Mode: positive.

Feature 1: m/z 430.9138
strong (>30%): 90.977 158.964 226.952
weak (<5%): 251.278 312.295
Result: Likely inorganic or metal-containing ion. RT 559 s.

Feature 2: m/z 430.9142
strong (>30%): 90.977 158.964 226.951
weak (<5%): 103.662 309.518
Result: Likely inorganic or metal-containing ion. RT 567 s.

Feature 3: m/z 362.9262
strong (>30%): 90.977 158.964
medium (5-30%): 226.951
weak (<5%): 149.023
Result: Reads as salt cluster ion (C5H5O10Na6+). RT 581 s.

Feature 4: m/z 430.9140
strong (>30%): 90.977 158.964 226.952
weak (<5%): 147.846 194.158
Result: Likely inorganic or metal-containing ion. RT 583 s.

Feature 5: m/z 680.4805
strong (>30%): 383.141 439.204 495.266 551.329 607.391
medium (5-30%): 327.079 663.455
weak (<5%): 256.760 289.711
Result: Likely Tris(2,4-di-tert-butylphenyl)phosphate, CC(C)(C)c1ccc(OP(=O)(Oc2ccc(C(C)(C)C)cc2C(C)(C)C)Oc2ccc(C(C)(C)C)cc2C(C)(C)C)c(C(C)(C)C)c1 (C42H63O4P, [M+NH4]+). Likely class: Organic phosphoric acids and derivatives. RT 587 s.
Peak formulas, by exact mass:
m/z 383.141 C22H24O4P+
m/z 439.204 C26H32O4P+
m/z 495.266 C30H40O4P+
m/z 551.329 C34H48O4P+
m/z 607.391 C38H56O4P+ loss of C4H11N
m/z 663.455 C42H64O4P+ loss of NH3
Chance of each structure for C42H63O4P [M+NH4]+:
Tris(2,4-di-tert-butylphenyl)phosphate, CC(C)(C)c1ccc(OP(=O)(Oc2ccc(C(C)(C)C)cc2C(C)(C)C)Oc2ccc(C(C)(C)C)cc2C(C)(C)C)c(C(C)(C)C)c1: 0.84
not listed: 0.16

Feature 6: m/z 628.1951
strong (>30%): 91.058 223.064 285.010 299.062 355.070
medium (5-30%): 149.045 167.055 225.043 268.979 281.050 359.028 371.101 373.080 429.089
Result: Likely siloxane background ion. RT 599 s.

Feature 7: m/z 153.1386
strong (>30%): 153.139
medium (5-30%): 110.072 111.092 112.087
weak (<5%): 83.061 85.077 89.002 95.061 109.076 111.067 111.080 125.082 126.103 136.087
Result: The ion is C9H17N2+. This scan alone may not settle the call. RT 599 s.

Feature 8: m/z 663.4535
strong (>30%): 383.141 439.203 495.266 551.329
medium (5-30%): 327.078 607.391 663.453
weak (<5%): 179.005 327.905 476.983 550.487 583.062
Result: Likely Tris(2,4-di-tert-butylphenyl)phosphate, CC(C)(C)c1ccc(OP(=O)(Oc2ccc(C(C)(C)C)cc2C(C)(C)C)Oc2ccc(C(C)(C)C)cc2C(C)(C)C)c(C(C)(C)C)c1 (C42H63O4P, [M+H]+). Likely class: Organic phosphoric acids and derivatives. RT 602 s.
Peak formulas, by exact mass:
m/z 327.078 C18H16O4P+
m/z 383.141 C22H24O4P+
m/z 439.203 C26H32O4P+
m/z 495.266 C30H40O4P+
m/z 551.329 C34H48O4P+
m/z 607.391 C38H56O4P+ loss of C4H8
m/z 663.453 precursor
Chance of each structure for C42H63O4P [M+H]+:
Tris(2,4-di-tert-butylphenyl)phosphate, CC(C)(C)c1ccc(OP(=O)(Oc2ccc(C(C)(C)C)cc2C(C)(C)C)Oc2ccc(C(C)(C)C)cc2C(C)(C)C)c(C(C)(C)C)c1: 0.77
tris(3,5-ditert-butylphenyl) phosphate, CC(C)(C)c1cc(OP(=O)(Oc2cc(C(C)(C)C)cc(C(C)(C)C)c2)Oc2cc(C(C)(C)C)cc(C(C)(C)C)c2)cc(C(C)(C)C)c1: 0.04
not listed: 0.19

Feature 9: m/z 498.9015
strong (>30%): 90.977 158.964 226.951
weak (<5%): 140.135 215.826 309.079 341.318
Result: Reads as salt cluster ion (C7H3O10F6Na6+). RT 603 s.

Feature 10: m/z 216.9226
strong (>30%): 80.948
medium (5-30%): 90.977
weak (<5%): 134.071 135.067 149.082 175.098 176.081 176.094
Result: Likely inorganic or metal-containing ion. RT 605 s.

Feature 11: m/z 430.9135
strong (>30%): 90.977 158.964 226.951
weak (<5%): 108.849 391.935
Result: Likely inorganic or metal-containing ion. RT 619 s.

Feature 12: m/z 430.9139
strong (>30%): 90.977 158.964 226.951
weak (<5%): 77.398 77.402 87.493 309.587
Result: Likely inorganic or metal-containing ion. RT 624 s.

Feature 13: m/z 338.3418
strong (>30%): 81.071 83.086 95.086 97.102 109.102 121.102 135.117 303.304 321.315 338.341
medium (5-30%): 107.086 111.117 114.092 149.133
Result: Likely formula C22H43NO ([M+H]+, ion C22H44NO+). Likely class: Fatty Acyls. RT 627 s.
Peak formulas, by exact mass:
m/z 81.071 C6H9+
m/z 83.086 C6H11+
m/z 95.086 C7H11+
m/z 97.102 C7H13+
m/z 107.086 C8H11+
m/z 109.102 C8H13+
m/z 111.117 C8H15+
m/z 114.092 C6H12NO+
m/z 121.102 C9H13+
m/z 135.117 C10H15+
m/z 149.133 C11H17+
m/z 303.304 C22H39+ loss of H2O + NH3
m/z 321.315 C22H41O+ loss of NH3
m/z 338.341 precursor

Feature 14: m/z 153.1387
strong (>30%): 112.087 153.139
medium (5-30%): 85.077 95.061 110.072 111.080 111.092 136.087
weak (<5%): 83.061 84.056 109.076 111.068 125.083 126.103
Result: The ion is C9H17N2+. This scan alone may not settle the call. RT 632 s.

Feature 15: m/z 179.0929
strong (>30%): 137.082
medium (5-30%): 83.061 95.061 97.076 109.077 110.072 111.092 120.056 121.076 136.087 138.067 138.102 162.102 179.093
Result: Likely formula C8H10N4O ([M+H]+, ion C8H11N4O+). RT 633 s.
Peak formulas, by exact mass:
m/z 83.061 C4H7N2+ loss of C4H4N2O
m/z 95.061 C5H7N2+ loss of C3H4N2O
m/z 97.076 C5H9N2+ loss of C3H2N2O
m/z 109.077 C6H9N2+ loss of C2H2N2O
m/z 110.072 C5H8N3+ loss of C3H3NO
m/z 111.092 C6H11N2+ loss of C2N2O
m/z 120.056 C6H6N3+ loss of C2H5NO
m/z 121.076 C7H9N2+ loss of CH2N2O
m/z 136.087 C7H10N3+ loss of HNCO
m/z 137.082 C6H9N4+ loss of C2H2O
m/z 138.067 C6H8N3O+ loss of C2H3N
m/z 179.093 precursor

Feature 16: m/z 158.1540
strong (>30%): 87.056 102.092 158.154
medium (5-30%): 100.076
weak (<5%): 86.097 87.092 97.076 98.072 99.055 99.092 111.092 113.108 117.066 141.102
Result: Likely formula C9H19NO ([M+H]+, ion C9H20NO+). RT 645 s.
Peak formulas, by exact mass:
m/z 100.076 C5H10NO+ loss of C4H10
m/z 102.092 C5H12NO+ loss of C4H8
m/z 158.154 precursor

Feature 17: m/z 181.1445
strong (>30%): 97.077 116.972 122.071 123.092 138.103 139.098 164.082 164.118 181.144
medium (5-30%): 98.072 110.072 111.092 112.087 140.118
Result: Best ion formula, uncertain: C9H17N4+. RT 656 s.
Peak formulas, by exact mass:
m/z 97.077 C5H9N2+ loss of C4H8N2
m/z 98.072 C4H8N3+ loss of C5H9N
m/z 110.072 C5H8N3+ loss of C4H9N
m/z 111.092 C6H11N2+ loss of C3H6N2
m/z 112.087 C5H10N3+ loss of C4H7N
m/z 122.071 C6H8N3+ loss of C3H9N
m/z 123.092 C7H11N2+ loss of C2H6N2
m/z 138.103 C7H12N3+ loss of C2H5N
m/z 139.098 C6H11N4+ loss of C3H6
m/z 140.118 C7H14N3+ loss of C2H3N
m/z 164.118 C9H14N3+ loss of NH3
m/z 181.144 precursor

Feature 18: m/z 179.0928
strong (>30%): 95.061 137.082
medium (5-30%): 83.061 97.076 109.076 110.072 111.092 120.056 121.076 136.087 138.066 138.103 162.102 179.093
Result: Likely formula C8H10N4O ([M+H]+, ion C8H11N4O+). RT 662 s.
Peak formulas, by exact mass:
m/z 83.061 C4H7N2+ loss of C4H4N2O
m/z 95.061 C5H7N2+ loss of C3H4N2O
m/z 97.076 C5H9N2+ loss of C3H2N2O
m/z 109.076 C6H9N2+ loss of C2H2N2O
m/z 110.072 C5H8N3+ loss of C3H3NO
m/z 111.092 C6H11N2+ loss of C2N2O
m/z 120.056 C6H6N3+ loss of C2H5NO
m/z 121.076 C7H9N2+ loss of CH2N2O
m/z 136.087 C7H10N3+ loss of HNCO
m/z 137.082 C6H9N4+ loss of C2H2O
m/z 138.066 C6H8N3O+ loss of C2H3N
m/z 179.093 precursor

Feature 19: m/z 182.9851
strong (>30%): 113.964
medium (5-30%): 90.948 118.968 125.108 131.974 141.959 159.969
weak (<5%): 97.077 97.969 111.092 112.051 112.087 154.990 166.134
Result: Reads as iron adduct ion (FeC5H7N2O2+). This scan alone may not settle the call. RT 672 s.

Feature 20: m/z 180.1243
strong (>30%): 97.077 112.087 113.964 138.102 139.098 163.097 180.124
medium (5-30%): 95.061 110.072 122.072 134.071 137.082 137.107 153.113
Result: Best ion formula, uncertain: C8H14N5+. RT 675 s.
Peak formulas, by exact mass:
m/z 95.061 C5H7N2+ loss of C3H7N3
m/z 97.077 C5H9N2+ loss of C3H5N3
m/z 110.072 C5H8N3+ loss of C3H6N2
m/z 112.087 C5H10N3+ loss of C3H4N2
m/z 122.072 C6H8N3+ loss of C2H6N2
m/z 134.071 C7H8N3+ loss of CH6N2
m/z 137.082 C6H9N4+ loss of C2H5N
m/z 138.102 C7H12N3+ loss of CH2N2
m/z 139.098 C6H11N4+ loss of C2H3N
m/z 153.113 C7H13N4+ loss of HCN
m/z 163.097 C8H11N4+ loss of NH3
m/z 180.124 precursor

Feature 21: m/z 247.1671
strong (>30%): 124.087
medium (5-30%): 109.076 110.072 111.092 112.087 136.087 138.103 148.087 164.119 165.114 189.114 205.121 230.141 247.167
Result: Best ion formula, uncertain: C12H19N6+. This scan alone may not settle the call. RT 678 s.
Peak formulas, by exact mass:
m/z 109.076 C6H9N2+
m/z 110.072 C5H8N3+
m/z 111.092 C6H11N2+
m/z 112.087 C5H10N3+
m/z 124.087 C6H10N3+
m/z 136.087 C7H10N3+
m/z 138.103 C7H12N3+
m/z 148.087 C8H10N3+ loss of C4H9N3
m/z 164.119 C9H14N3+ loss of C3H5N3
m/z 165.114 C8H13N4+ loss of C4H6N2
m/z 189.114 C10H13N4+ loss of C2H6N2
m/z 205.121 C9H13N6+ loss of C3H6
m/z 230.141 C12H16N5+ loss of NH3
m/z 247.167 precursor

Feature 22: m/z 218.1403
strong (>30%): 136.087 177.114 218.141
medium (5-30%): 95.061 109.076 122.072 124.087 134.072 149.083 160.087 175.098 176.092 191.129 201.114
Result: The ion is C11H16N5+. This scan alone may not settle the call. RT 679 s.
Peak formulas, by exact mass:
m/z 95.061 C5H7N2+
m/z 109.076 C6H9N2+
m/z 122.072 C6H8N3+ loss of C5H8N2
m/z 124.087 C6H10N3+ loss of C5H6N2
m/z 134.072 C7H8N3+ loss of C4H8N2
m/z 136.087 C7H10N3+ loss of C4H6N2
m/z 149.083 C7H9N4+ loss of C4H7N
m/z 160.087 C9H10N3+ loss of C2H6N2
m/z 175.098 C9H11N4+ loss of C2H5N
m/z 176.092 C8H10N5+ loss of C3H6
m/z 191.129 C10H15N4+ loss of HCN
m/z 201.114 C11H13N4+ loss of NH3
m/z 218.141 precursor

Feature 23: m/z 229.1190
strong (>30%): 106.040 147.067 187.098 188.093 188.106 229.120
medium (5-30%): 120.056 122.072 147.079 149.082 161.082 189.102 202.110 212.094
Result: Best ion formula, uncertain: C11H13N6+. RT 684 s.
Peak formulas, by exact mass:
m/z 106.040 C5H4N3+
m/z 120.056 C6H6N3+
m/z 122.072 C6H8N3+
m/z 147.067 C7H7N4+ loss of C4H6N2
m/z 149.082 C7H9N4+ loss of C4H4N2
m/z 161.082 C8H9N4+ loss of C3H4N2
m/z 187.098 C10H11N4+ loss of CH2N2
m/z 188.093 C9H10N5+ loss of C2H3N
m/z 202.110 C10H12N5+ loss of HCN
m/z 212.094 C11H10N5+ loss of NH3
m/z 229.120 precursor

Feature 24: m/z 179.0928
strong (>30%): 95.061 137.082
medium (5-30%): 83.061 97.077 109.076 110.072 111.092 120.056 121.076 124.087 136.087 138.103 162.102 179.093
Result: Likely formula C8H10N4O ([M+H]+, ion C8H11N4O+). RT 686 s.
Peak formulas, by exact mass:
m/z 83.061 C4H7N2+ loss of C4H4N2O
m/z 95.061 C5H7N2+ loss of C3H4N2O
m/z 97.077 C5H9N2+ loss of C3H2N2O
m/z 109.076 C6H9N2+ loss of C2H2N2O
m/z 110.072 C5H8N3+ loss of C3H3NO
m/z 111.092 C6H11N2+ loss of C2N2O
m/z 120.056 C6H6N3+ loss of C2H5NO
m/z 121.076 C7H9N2+ loss of CH2N2O
m/z 124.087 C6H10N3+ loss of C2HNO
m/z 136.087 C7H10N3+ loss of HNCO
m/z 137.082 C6H9N4+ loss of C2H2O
m/z 179.093 precursor

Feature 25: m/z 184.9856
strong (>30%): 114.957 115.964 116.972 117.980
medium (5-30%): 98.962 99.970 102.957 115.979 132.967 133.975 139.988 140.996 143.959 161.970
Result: Likely inorganic or metal-containing ion. RT 688 s.

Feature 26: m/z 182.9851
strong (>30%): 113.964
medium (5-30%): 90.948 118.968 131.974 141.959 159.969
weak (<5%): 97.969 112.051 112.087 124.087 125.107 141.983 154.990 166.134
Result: Reads as iron adduct ion (FeC5H7N2O2+). This scan alone may not settle the call. RT 701 s.

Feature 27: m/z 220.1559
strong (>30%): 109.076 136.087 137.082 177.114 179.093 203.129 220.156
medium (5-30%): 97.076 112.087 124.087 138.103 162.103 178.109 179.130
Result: The ion is C11H18N5+. Another ion of the same compound would help confirm this. RT 706 s.
Peak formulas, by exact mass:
m/z 97.076 C5H9N2+
m/z 109.076 C6H9N2+
m/z 112.087 C5H10N3+
m/z 124.087 C6H10N3+ loss of C5H8N2
m/z 136.087 C7H10N3+ loss of C4H8N2
m/z 137.082 C6H9N4+ loss of C5H9N
m/z 138.103 C7H12N3+ loss of C4H6N2
m/z 162.103 C9H12N3+ loss of C2H6N2
m/z 178.109 C8H12N5+ loss of C3H6
m/z 179.130 C9H15N4+ loss of C2H3N
m/z 203.129 C11H15N4+ loss of NH3
m/z 220.156 precursor

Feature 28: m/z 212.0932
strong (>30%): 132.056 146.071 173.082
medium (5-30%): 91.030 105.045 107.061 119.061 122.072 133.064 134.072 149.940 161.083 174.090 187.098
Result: Unassigned. RT 714 s.

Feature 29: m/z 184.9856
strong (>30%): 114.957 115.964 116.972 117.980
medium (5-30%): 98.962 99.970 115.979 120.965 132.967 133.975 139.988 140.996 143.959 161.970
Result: Likely inorganic or metal-containing ion. RT 716 s.

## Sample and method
Instrument: Q Exactive
Sample: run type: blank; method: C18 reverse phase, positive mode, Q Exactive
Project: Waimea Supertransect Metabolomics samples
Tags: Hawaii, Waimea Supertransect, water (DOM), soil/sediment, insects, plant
